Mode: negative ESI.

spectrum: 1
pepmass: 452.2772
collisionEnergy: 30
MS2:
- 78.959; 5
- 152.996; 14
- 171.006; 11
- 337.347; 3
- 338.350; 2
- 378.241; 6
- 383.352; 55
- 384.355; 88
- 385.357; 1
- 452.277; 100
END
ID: Tentative composition C21H43NO7P-. Much of the strong signal is not assigned to this ion. Observed at 7.2 min.

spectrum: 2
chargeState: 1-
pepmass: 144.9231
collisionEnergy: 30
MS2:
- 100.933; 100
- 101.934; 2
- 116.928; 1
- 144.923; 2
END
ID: Likely inorganic or metal-containing ion. This scan alone may not settle the call. (p = 0.78). Observed at 7.2 min.

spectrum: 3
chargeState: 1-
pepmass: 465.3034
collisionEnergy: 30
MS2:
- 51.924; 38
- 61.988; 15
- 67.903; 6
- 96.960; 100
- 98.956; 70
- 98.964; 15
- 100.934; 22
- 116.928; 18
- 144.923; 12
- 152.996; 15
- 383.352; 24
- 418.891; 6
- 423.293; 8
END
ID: Tentative composition C27H45O4S-. Much of the strong signal is not assigned to this ion. Observed at 7.2 min.

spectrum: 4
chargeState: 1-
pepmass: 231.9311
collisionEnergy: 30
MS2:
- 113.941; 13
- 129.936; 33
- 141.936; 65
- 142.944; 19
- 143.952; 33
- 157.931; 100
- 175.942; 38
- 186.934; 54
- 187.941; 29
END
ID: Likely inorganic or metal-containing ion. (p = 0.80). Observed at 7.2 min.

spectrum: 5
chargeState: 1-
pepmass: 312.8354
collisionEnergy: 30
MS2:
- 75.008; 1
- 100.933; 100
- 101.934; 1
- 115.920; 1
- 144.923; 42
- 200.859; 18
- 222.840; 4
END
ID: Likely inorganic or metal-containing ion. (p = 0.80). Observed at 7.2 min.

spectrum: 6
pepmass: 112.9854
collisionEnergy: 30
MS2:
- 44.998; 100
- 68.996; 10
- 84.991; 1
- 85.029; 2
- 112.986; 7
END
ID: Tentative composition C2F3O2-. Much of the strong signal is not assigned to this ion. Observed at 7.2 min.

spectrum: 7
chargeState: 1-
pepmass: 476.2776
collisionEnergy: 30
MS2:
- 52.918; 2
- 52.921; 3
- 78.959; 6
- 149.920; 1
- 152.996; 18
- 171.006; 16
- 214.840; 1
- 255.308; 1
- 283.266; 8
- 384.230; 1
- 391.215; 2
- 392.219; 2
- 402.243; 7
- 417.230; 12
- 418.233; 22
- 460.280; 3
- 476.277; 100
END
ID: Tentative composition C23H43NO7P-. This scan alone may not settle the call. Observed at 7.2 min.

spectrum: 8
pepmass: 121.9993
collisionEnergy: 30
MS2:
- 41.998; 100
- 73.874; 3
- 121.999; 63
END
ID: Tentative composition C4N3O2-. This scan alone may not settle the call. Observed at 7.3 min.

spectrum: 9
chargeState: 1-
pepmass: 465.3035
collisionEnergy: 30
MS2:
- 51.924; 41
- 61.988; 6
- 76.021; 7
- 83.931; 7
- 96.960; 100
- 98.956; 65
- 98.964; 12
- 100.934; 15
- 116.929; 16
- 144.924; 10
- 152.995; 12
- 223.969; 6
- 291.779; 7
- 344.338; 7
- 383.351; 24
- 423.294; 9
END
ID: Likely cholesterol sulfate, CC(C)CCCC(C)C1CCC2C3CC=C4CC(OS(=O)(=O)O)CCC4(C)C3CCC12C or a close isomer (C27H46O4S, [M-H]-). Much of the strong signal is not assigned to this ion. Observed at 7.3 min.

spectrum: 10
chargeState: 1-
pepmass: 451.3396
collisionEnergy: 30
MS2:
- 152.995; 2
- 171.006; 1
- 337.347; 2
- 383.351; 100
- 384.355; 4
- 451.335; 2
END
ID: Tentative composition C25H48NaO5-. This ion alone may not settle the call. Observed at 7.3 min.

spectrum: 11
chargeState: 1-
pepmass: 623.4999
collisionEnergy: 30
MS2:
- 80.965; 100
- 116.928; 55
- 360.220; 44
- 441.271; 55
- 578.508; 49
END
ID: Likely inorganic or metal-containing ion. (p = 0.65). Observed at 7.3 min.

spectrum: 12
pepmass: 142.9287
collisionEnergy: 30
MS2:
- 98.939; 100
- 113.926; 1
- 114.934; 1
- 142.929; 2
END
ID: Likely inorganic or metal-containing ion. This scan alone may not settle the call. (p = 0.78). Observed at 7.3 min.

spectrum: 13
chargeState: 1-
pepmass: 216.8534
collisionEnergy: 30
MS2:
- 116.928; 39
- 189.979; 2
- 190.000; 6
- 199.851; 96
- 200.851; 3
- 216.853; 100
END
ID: Likely inorganic or metal-containing ion. (p = 0.80). Observed at 7.3 min.

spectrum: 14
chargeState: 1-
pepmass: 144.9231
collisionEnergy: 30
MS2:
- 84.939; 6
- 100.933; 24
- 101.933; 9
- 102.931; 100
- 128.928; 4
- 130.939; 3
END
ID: Likely inorganic or metal-containing ion. (p = 0.80). Observed at 7.3 min.

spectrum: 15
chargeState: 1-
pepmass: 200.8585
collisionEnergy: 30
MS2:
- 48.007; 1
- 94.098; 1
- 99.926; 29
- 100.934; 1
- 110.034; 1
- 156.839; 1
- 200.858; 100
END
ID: Likely inorganic or metal-containing ion. (p = 0.65). Observed at 7.3 min.

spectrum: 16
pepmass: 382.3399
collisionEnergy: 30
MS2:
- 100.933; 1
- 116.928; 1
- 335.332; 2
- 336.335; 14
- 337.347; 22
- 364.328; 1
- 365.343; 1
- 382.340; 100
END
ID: Ion formula C24H45O3-; adduct and structure open. The selected precursor is its M+1 isotope peak. (p = 0.97). Observed at 7.3 min.

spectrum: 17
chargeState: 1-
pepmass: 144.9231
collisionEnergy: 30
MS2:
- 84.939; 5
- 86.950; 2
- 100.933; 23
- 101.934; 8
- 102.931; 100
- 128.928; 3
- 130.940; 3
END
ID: Likely inorganic or metal-containing ion. (p = 0.80). Observed at 7.3 min.

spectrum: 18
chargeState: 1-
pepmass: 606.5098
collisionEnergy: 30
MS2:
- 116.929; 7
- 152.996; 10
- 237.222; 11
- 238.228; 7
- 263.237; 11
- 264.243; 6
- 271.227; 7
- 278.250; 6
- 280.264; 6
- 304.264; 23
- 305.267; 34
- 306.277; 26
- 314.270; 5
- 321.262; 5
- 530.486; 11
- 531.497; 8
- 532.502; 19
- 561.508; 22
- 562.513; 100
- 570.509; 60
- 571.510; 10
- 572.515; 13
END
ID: Tentative composition C37H68NO5-. Observed at 7.3 min.

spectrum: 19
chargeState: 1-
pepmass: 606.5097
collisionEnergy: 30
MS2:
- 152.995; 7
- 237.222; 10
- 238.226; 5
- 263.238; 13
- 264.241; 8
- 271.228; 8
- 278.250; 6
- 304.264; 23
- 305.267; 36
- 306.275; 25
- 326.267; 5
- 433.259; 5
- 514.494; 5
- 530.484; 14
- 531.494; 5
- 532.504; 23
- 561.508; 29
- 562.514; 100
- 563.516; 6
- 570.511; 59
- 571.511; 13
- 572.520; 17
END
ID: Tentative composition C37H68NO5-. Observed at 7.3 min.

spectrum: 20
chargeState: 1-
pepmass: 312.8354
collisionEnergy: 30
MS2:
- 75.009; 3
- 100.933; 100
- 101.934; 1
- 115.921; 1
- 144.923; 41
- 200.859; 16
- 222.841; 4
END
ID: Likely inorganic or metal-containing ion. (p = 0.80). Observed at 7.3 min.

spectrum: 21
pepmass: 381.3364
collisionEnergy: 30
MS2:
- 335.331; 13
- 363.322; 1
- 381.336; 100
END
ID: Ion formula C24H45O3-; adduct and structure open. This scan alone may not settle the call. (p = 0.97). Observed at 7.3 min.
Assigned peaks: m/z 335.331 C23H43O- loss of CH2O2 | m/z 381.336 precursor

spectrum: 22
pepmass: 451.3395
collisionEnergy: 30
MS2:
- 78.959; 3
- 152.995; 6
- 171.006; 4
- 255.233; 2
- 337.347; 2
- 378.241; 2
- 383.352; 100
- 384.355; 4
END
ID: Tentative composition C25H48NaO5-. This ion alone may not settle the call. (p = 0.72). Observed at 7.3 min.
Assigned peaks: m/z 383.352 C24H47O3- loss of CHNaO2

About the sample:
Organism or sample type: Mus musculus
Mass spectrometer: Thermo Orbitrap Exploris 120
Run details: strain: C57BL/6J; time: 8 weeks; treatment: sodium fluoride (gavage); dose: 24 mg/kg; extract: 80% methanol-water; material: ileal contents
Dataset: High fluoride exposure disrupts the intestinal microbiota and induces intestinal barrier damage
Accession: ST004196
